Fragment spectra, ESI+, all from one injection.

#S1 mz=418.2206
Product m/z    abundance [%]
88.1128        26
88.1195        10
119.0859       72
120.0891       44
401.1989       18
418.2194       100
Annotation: Low-mass fragments fit 119.0859 C9H11+, 88.1128 C5H14N+. No confident formula. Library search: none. RT 34 s.

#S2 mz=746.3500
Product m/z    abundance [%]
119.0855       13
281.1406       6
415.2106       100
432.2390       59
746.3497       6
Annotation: Low-mass fragments fit 119.0855 C9H11+. Ranked ion formulas (unconfirmed): C43H56NO6S2+ 0.17. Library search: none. RT 38 s.

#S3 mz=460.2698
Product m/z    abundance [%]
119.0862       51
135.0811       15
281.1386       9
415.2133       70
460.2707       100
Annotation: Tentative composition C26H38NO6+. (p = 0.59). RT 40 s.
Annotated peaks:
- 119.0862: C9H11+
- 135.0811: C9H11O+
- 281.1386: C15H21O5+
- 415.2133: C24H31O6+
- 460.2707: C26H38NO6+ precursor

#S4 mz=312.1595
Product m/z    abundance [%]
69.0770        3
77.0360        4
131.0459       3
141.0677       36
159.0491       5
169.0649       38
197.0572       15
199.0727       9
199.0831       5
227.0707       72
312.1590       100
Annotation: Composition C19H22NO3+; not identified further. A better scan would help confirm this. (p = 0.98). RT 42 s.
Annotated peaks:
- 169.0649: C12H9O+
- 227.0707: C14H11O3+
- 312.1590: C19H22NO3+ precursor

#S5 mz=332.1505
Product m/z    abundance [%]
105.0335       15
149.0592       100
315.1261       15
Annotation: Likely Diethylene glycol dibenzoate, O=C(OCCOCCOC(=O)c1ccccc1)c1ccccc1 (C18H18O5, [M+NH4]+). Likely class: Benzene and substituted derivatives. (p = 0.87). RT 42 s.
Structure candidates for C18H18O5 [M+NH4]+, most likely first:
- 0.87 Diethylene glycol dibenzoate, O=C(OCCOCCOC(=O)c1ccccc1)c1ccccc1
- 0.13 something else
Annotated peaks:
- 105.0335: C7H5O+ benzoyl
- 149.0592: C9H9O2+ (*CCOC(=O)c1ccccc1)

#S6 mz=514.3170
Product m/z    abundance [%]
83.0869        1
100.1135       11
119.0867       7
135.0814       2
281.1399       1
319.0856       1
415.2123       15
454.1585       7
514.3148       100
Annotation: Low-mass fragments fit 135.0814 C9H11O+, 119.0867 C9H11+, 100.1135 C6H14N+, 83.0869 C6H11+. Ranked ion formulas (unconfirmed): C30H44NO6+ 0.45. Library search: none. RT 43 s.

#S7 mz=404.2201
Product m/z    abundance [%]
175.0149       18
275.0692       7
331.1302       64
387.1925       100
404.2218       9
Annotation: Likely metal adduct ion. (p = 0.57). RT 44 s.

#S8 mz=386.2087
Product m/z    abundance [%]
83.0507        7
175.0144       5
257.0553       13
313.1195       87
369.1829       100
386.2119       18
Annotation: Tentative composition C19H33NO5P+. (p = 0.57). RT 50 s.
Annotated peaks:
- 313.1195: C15H22O5P+
- 369.1829: C19H30O5P+
- 386.2119: C19H33NO5P+ precursor

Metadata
Run type: pooled QC
Method: positive ion mode
Project: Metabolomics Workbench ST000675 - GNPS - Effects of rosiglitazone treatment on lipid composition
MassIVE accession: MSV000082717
